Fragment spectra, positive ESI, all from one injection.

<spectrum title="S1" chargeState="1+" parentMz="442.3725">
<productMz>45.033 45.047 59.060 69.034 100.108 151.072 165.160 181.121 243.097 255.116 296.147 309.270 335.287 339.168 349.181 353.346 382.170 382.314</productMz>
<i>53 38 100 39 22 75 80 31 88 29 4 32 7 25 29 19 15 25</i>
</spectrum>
Low-mass fragments fit 69.034 C4H5O+, 59.060 C2H7N2+, 45.033 C2H5O+. Formula: undetermined. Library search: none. It comes off at 1289 s.

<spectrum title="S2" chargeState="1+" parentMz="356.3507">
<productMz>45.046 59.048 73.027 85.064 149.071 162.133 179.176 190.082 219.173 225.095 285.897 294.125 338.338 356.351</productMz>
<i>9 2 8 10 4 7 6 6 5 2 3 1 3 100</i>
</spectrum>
Ion formula probably C22H46NO2+. It comes off at 1423 s.

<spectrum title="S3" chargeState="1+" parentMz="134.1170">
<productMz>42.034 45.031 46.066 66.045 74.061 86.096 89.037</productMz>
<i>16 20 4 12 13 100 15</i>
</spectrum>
Low-mass fragments fit 86.096 C5H12N+. Commonly read as 86.096 (leucine or isoleucine immonium), though other structures fit. Candidate ion formulas, none certain: C6H16NO2+, score 0.39. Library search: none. It comes off at 977 s.

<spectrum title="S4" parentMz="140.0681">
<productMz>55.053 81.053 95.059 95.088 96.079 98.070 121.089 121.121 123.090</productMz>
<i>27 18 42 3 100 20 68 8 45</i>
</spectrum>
Mass differences fit CO2 to 96.079. Low-mass fragments fit 55.053 C4H7+. Formula: undetermined. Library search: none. It comes off at 964 s.

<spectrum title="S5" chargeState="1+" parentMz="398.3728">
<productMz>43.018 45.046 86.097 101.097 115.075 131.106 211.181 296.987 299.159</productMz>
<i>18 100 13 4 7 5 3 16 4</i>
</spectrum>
Candidate ion formulas, none certain: C23H48N3O2+, score 0.68. Top candidate: [M+H]+ of C23H47N3O2. Assuming C23H48N3O2+: fragments: 131.106 C7H15O2+, 115.075 C6H11O2+, 86.097 C5H12N+, 43.018 C2H3O+. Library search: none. It comes off at 1092 s.

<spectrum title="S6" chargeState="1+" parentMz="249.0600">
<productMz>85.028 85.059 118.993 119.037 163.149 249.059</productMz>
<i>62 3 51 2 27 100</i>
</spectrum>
Low-mass fragments fit 85.028 C4H5O2+. Formula: undetermined. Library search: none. It comes off at 1373 s.

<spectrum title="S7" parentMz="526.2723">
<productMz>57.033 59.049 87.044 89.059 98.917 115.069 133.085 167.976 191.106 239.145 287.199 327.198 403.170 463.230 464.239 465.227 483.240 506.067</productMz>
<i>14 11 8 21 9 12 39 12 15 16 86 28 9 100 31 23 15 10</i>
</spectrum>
Low-mass fragments fit 89.059 C4H9O2+, 87.044 C4H7O2+, 59.049 C3H7O+, 57.033 C3H5O+. Commonly read as 89.059 (polyethylene glycol unit), though other structures fit. Formula: undetermined. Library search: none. It comes off at 1008 s.

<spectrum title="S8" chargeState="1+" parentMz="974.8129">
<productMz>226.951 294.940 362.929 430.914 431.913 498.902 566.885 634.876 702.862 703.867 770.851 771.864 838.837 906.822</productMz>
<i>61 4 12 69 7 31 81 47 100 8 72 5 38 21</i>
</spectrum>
Probably not a sample metabolite as such: salt cluster ion, C14H14O28Na15+. (p = 0.73). It comes off at 1152 s.

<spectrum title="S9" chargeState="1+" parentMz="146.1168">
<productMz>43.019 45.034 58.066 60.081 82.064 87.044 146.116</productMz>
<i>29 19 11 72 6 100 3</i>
<label>"" "C2H5O+" "" "C3H10N+ (C4H6O2 lost)" "C5H8N+ (C2H8O2 lost)" "C4H7O2+ (C3H9N lost)" "C7H16NO2+ precursor"</label>
</spectrum>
Likely formula C7H16NO2 ([M]+, ion C7H16NO2+). (p = 0.90). It comes off at 1124 s.
Structure candidates for C7H16NO2 [M]+, most likely first: Deoxycarnitine, C[N+](C)(C)CCCC(=O)O: 31%; Acetylcholine, CC(=O)OCC[N+](C)(C)C: 10%; not listed: 59%

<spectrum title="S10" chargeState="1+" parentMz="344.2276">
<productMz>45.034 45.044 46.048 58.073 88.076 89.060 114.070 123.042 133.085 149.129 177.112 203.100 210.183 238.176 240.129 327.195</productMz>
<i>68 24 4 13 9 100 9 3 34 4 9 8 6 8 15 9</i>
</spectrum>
Low-mass fragments fit 89.060 C4H9O2+, 88.076 C4H10NO+, 45.034 C2H5O+. Commonly read as 89.060 (polyethylene glycol unit), though other structures fit. Formula: undetermined. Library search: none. It comes off at 1015 s.

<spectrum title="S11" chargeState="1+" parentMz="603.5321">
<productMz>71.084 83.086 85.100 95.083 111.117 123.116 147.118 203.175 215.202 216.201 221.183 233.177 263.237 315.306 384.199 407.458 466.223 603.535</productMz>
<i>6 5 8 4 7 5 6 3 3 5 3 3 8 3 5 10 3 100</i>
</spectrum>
Low-mass fragments fit 123.116 C9H15+, 111.117 C8H15+, 85.100 C6H13+, 83.086 C6H11+. Formula: undetermined. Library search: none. It comes off at 1279 s.

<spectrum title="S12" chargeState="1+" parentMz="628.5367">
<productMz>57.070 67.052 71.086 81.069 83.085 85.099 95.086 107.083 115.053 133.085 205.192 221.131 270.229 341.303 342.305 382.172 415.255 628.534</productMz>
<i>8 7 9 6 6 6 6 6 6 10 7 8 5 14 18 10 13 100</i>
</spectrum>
Low-mass fragments fit 95.086 C7H11+, 83.085 C6H11+, 81.069 C6H9+, 71.086 C5H11+, 57.070 C4H9+. Formula: undetermined. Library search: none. It comes off at 1248 s.

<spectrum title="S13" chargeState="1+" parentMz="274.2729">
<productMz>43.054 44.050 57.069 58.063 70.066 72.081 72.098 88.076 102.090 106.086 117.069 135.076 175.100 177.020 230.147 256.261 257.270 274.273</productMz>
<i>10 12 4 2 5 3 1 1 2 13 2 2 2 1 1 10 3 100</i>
<label>"C3H7+" "C2H6N+" "C4H9+" "" "C4H8N+" "C4H10N+" "" "C4H10NO+" "C5H12NO+" "C4H12NO2+" "" "" "" "" "" "" "" "C16H36NO2+ precursor"</label>
</spectrum>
Tentatively Lauryldiethanolamine, CCCCCCCCCCCCN(CCO)CCO or a related isomer (C16H35NO2, [M+H]+). (p = 0.62). It comes off at 1461 s.
Structure candidates, most likely first: Lauryldiethanolamine, CCCCCCCCCCCCN(CCO)CCO as [M+H]+: 32%; Palmitic acid, CCCCCCCCCCCCCCCC(=O)O as [M+NH4]+: 20%; not listed: 48%

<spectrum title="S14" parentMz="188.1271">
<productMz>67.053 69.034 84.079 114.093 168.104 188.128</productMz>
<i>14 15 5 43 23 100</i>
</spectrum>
Ion formula probably C9H18NO3+. It comes off at 1186 s.

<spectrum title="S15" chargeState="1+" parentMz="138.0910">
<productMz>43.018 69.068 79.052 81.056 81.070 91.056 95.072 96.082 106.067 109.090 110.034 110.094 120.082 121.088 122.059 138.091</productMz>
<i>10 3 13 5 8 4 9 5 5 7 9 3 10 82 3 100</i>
<label>"C2H3O+ (C6H9N lost)" "" "" "" "C6H9+ (C2H3NO lost)" "" "" "" "" "" "" "" "" "C8H11N+•" "C7H8NO+ (CH4 lost)" "C8H12NO+ precursor"</label>
</spectrum>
Ion formula probably C8H12NO+. This spectrum alone may not be enough to confirm it. (p = 0.81). It comes off at 987 s.
Structure candidates, most likely first: 2,4,6-Trimethylpyridine 1-oxide, Cc1cc(C)[n+]([O-])c(C)c1 as [M+H]+: 6%; 1-hydroxy-3,4,5-trimethylpyridin-1-ium, Cc1c[n+](O)cc(C)c1C as [M]+: 5%; 1-hydroxy-2,3,6-trimethylpyridin-1-ium, Cc1ccc(C)[n+](O)c1C as [M]+: 4%; not listed: 85%

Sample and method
Source: Homo sapiens
Instrument: 6545 Q-TOF LC/MS
Dataset: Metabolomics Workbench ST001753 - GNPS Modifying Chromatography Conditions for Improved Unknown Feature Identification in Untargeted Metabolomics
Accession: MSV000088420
